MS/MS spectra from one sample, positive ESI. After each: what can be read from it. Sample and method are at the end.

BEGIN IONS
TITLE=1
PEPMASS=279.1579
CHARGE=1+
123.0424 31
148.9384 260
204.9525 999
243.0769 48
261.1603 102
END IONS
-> Composition C16H23O4+; not identified further. A better scan would help confirm this. Much of the strong signal is not assigned to this ion. Elutes at 8.8 min.

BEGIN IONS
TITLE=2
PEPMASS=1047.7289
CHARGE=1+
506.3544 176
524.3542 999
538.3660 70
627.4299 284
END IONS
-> Composition C52H109N2O14P2+; not identified further. A better scan would help confirm this. Much of the strong signal is not assigned to this ion. Elutes at 9.0 min.

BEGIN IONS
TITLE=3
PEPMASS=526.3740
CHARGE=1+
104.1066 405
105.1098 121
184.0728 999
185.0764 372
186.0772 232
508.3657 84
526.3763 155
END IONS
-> Composition C26H55NO7P+; not identified further. The selected precursor is its M+2 isotope peak. (p = 0.91). Elutes at 9.0 min.

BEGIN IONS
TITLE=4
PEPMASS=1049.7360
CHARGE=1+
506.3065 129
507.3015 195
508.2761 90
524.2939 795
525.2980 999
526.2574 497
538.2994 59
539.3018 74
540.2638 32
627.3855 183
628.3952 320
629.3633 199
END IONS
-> Best ion formula, uncertain: C52H109N2O14P2+. The selected precursor is its M+2 isotope peak. Elutes at 9.0 min.

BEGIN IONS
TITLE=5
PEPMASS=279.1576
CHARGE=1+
95.0850 133 C7H11+ loss of C9H12O4
109.1008 96 C8H13+ loss of C8H10O4
121.1011 31
123.1167 58 C9H15+ loss of C7H8O4
137.1320 67 C10H17+ loss of C6H6O4
149.0230 999 C8H5O3+ loss of C8H18O
261.2209 59
END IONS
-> C16H23O4+; most likely C16H22O4 as [M+H]+. No structure assigned. Class: Benzene and substituted derivatives. (p = 0.95). Elutes at 9.1 min.
Ranked candidates for C16H22O4 [M+H]+: Dibutyl phthalate, CCCCOC(=O)c1ccccc1C(=O)OCCCC, p=30%; Diisobutyl phthalate, CC(C)COC(=O)c1ccccc1C(=O)OCC(C)C, p=7%; MEHP, CCCCC(CC)COC(=O)c1ccccc1C(=O)O, p=5%; something else, p=58%

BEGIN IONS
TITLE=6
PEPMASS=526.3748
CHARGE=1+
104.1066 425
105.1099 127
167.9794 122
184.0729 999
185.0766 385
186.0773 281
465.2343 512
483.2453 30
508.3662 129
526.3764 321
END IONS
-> Composition C26H55NO7P+; not identified further. The selected precursor is its M+2 isotope peak. Elutes at 9.2 min.

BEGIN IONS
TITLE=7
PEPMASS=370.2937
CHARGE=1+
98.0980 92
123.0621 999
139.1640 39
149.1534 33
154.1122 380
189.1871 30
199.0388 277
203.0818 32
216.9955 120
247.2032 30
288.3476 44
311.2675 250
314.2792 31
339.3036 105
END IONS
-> Best ion formula, uncertain: C21H40NO4+. A better scan would help confirm this. Much of the strong signal is not assigned to this ion. Elutes at 9.2 min.

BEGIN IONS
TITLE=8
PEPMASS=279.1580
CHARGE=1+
95.0852 97 C7H11+ loss of C9H12O4
107.0856 38
109.1008 67 C8H13+ loss of C8H10O4
123.1165 76 C9H15+ loss of C7H8O4
135.1165 36
137.1323 65 C10H17+ loss of C6H6O4
149.0230 999 C8H5O3+ loss of C8H18O
261.2205 73
END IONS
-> Tentatively Dibutyl phthalate, CCCCOC(=O)c1ccccc1C(=O)OCCCC or a related isomer (C16H22O4, [M+H]+). (p = 0.50). Elutes at 9.2 min.
Ranked candidates for C16H22O4 [M+H]+: Dibutyl phthalate, CCCCOC(=O)c1ccccc1C(=O)OCCCC, p=50%; Diisobutyl phthalate, CC(C)COC(=O)c1ccccc1C(=O)OCC(C)C, p=7%; MEHP, CCCCC(CC)COC(=O)c1ccccc1C(=O)O, p=5%; something else, p=38%

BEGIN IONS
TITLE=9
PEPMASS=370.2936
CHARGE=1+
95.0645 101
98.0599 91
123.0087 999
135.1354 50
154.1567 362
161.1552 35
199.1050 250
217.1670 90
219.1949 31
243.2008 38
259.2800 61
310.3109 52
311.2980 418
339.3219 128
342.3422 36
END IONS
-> Best ion formula, uncertain: C21H40NO4+. A better scan would help confirm this. Elutes at 9.4 min.

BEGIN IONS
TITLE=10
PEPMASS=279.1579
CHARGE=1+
95.0849 112 C7H11+ loss of C9H12O4
109.1009 67 C8H13+ loss of C8H10O4
123.1166 81 C9H15+ loss of C7H8O4
135.1166 30
137.1321 58 C10H17+ loss of C6H6O4
149.0230 999 C8H5O3+ loss of C8H18O
149.1321 34
198.8970 34
209.1540 31
261.2188 44
END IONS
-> Tentatively Dibutyl phthalate, CCCCOC(=O)c1ccccc1C(=O)OCCCC or a related isomer (C16H22O4, [M+H]+). (p = 0.50). Elutes at 9.4 min.
Ranked candidates for C16H22O4 [M+H]+: Dibutyl phthalate, CCCCOC(=O)c1ccccc1C(=O)OCCCC, p=50%; Diisobutyl phthalate, CC(C)COC(=O)c1ccccc1C(=O)OCC(C)C, p=7%; MEHP, CCCCC(CC)COC(=O)c1ccccc1C(=O)O, p=5%; something else, p=38%

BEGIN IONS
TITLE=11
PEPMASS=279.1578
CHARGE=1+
95.0852 96 C7H11+ loss of C9H12O4
109.1010 51 C8H13+ loss of C8H10O4
123.1161 47 C9H15+ loss of C7H8O4
137.1323 49 C10H17+ loss of C6H6O4
149.0230 999 C8H5O3+ loss of C8H18O
209.1545 31
END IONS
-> Tentatively Dibutyl phthalate, CCCCOC(=O)c1ccccc1C(=O)OCCCC or a related isomer (C16H22O4, [M+H]+). (p = 0.51). Elutes at 9.5 min.
Ranked candidates for C16H22O4 [M+H]+: Dibutyl phthalate, CCCCOC(=O)c1ccccc1C(=O)OCCCC, p=51%; Diisobutyl phthalate, CC(C)COC(=O)c1ccccc1C(=O)OCC(C)C, p=7%; MEHP, CCCCC(CC)COC(=O)c1ccccc1C(=O)O, p=5%; something else, p=37%

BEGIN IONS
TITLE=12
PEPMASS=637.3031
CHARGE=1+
184.0727 85
200.1640 91
337.0228 69 C11H15O8P2+
393.0851 196 C15H23O8P2+
469.1169 38
525.1786 347 C25H35O8P2+ loss of C8H16
581.2407 999 C29H43O8P2+ loss of C4H8
637.3032 653 precursor
END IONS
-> Tentatively CC(C)(C)c1ccc(OP2(=O)OCC3(CO2)COP(=O)(Oc2ccc(C(C)(C)C)cc2C(C)(C)C)OC3)c(C(C)(C)C)c1 (C33H50O8P2, [M+H]+). A better scan would help confirm this. (p = 0.57). Elutes at 9.6 min.
Ranked candidates for C33H50O8P2 [M+H]+: CC(C)(C)c1ccc(OP2(=O)OCC3(CO2)COP(=O)(Oc2ccc(C(C)(C)C)cc2C(C)(C)C)OC3)c(C(C)(C)C)c1, p=57%; something else, p=43%

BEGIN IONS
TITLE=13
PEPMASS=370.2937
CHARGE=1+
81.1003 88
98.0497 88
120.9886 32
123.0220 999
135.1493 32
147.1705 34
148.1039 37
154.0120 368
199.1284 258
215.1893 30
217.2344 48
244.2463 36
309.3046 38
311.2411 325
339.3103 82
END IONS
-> Best ion formula, uncertain: C21H40NO4+. A better scan would help confirm this. Elutes at 9.7 min.

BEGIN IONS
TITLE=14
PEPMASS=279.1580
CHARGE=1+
95.0852 68 C7H11+ loss of C9H12O4
109.1011 49 C8H13+ loss of C8H10O4
123.1159 52 C9H15+ loss of C7H8O4
137.1323 37
149.0230 999 C8H5O3+ loss of C8H18O
END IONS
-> Tentatively Dibutyl phthalate, CCCCOC(=O)c1ccccc1C(=O)OCCCC or a related isomer (C16H22O4, [M+H]+). (p = 0.51). Elutes at 9.7 min.
Ranked candidates for C16H22O4 [M+H]+: Dibutyl phthalate, CCCCOC(=O)c1ccccc1C(=O)OCCCC, p=51%; Diisobutyl phthalate, CC(C)COC(=O)c1ccccc1C(=O)OCC(C)C, p=7%; MEHP, CCCCC(CC)COC(=O)c1ccccc1C(=O)O, p=5%; something else, p=37%

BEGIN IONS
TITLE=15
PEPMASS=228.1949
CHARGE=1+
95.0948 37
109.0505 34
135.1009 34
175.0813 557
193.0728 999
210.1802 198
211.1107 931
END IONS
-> Best ion formula, uncertain: C13H26NO2+. A better scan would help confirm this. Much of the strong signal is not assigned to this ion. Elutes at 9.7 min.

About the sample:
Acquired on: LTQ Velos ETD
Run type: pooled QC
Method: LC-MS/MS lipidomics positive mode
Data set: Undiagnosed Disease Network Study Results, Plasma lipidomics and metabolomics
